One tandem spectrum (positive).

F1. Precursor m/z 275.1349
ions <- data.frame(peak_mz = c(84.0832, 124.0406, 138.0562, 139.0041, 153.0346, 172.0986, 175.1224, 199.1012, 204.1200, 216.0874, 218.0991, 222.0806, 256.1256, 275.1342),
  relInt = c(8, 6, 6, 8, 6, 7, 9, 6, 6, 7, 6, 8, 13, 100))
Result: No confident formula. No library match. Retention 31 s.

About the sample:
Species: Homo sapiens
MS platform: maXis impact HD
Preparation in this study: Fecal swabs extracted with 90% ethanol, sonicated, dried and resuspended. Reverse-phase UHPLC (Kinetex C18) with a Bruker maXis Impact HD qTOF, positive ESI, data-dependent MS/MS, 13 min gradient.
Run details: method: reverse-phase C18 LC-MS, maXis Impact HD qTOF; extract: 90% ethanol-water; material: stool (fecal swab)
Data set: American Gut Phase 1 - Metabolomics
